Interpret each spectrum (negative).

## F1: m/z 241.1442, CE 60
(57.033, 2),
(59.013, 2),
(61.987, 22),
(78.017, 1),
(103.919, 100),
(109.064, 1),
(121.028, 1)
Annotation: Tentative composition C13H21O4-. Another ion of the same compound would help confirm this. Some main peaks are unassigned, so the spectrum may be mixed. The spectrum may be mixed. tR 3.6 min.

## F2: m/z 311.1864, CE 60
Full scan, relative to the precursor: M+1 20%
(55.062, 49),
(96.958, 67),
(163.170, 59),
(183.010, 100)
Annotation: Tentative composition C17H27O5-. Some main peaks are unassigned, so the spectrum may be mixed. tR 5.2 min.

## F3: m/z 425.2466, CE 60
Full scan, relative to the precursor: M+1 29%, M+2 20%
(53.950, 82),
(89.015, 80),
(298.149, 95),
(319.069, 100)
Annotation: Composition C24H38ClO4-; not identified further. Another ion of the same compound would help confirm this. Some main peaks are unassigned, so the spectrum may be mixed. tR 6.9 min.

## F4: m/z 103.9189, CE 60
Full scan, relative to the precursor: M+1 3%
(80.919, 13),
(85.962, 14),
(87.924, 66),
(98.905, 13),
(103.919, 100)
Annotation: Likely inorganic or metal-containing ion. tR 7.2 min.

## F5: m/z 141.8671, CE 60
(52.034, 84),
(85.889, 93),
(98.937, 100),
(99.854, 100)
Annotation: Likely inorganic or metal-containing ion. tR 8.4 min.

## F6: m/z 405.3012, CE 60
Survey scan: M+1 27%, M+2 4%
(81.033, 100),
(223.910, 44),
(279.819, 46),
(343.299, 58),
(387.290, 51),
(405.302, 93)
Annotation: Tentative composition C25H41O4-. tR 9.6 min.

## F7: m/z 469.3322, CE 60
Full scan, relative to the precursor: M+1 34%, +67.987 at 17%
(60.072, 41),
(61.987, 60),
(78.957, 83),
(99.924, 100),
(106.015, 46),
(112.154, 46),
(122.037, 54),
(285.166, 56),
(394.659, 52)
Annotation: Tentative composition C30H45O4-. A better scan would help confirm this. Some main peaks are unassigned, so the spectrum may be mixed. tR 9.8 min.

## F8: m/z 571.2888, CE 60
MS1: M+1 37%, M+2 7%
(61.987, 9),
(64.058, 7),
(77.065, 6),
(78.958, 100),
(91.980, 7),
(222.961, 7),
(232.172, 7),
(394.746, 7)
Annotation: Tentative composition C25H48O12P-. A better scan would help confirm this. tR 9.9 min.

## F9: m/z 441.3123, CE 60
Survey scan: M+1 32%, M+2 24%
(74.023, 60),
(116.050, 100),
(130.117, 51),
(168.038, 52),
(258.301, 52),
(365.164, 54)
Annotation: Tentative composition C27H41N2O3-. Some main peaks are unassigned, so the spectrum may be mixed. tR 10.3 min.

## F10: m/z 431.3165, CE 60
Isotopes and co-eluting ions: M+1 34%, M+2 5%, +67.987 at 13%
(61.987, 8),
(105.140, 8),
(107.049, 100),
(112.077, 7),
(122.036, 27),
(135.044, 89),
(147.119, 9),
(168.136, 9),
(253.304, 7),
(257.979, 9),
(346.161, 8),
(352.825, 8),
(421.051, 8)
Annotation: Low-mass fragments fit 147.119 C11H15-, 112.077 C6H10NO-. tR 10.6 min.

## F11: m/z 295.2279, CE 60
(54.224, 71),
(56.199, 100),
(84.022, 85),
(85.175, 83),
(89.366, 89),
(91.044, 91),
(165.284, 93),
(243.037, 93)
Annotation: Tentative composition C18H31O3-. Some main peaks are unassigned, so the spectrum may be mixed. tR 11.2 min.

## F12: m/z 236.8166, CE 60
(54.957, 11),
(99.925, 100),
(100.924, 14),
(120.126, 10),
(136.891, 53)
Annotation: Likely inorganic or metal-containing ion. tR 12.9 min.

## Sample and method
Acquired on: Thermo Q Exactive Orbitrap
Run type: pooled QC
Run details: material: Feces; chromatography: Reversed phase; ACQUITY UPLC HSS T3 (100 x 2.1mm, 1.8um); duration: 2 weeks
Data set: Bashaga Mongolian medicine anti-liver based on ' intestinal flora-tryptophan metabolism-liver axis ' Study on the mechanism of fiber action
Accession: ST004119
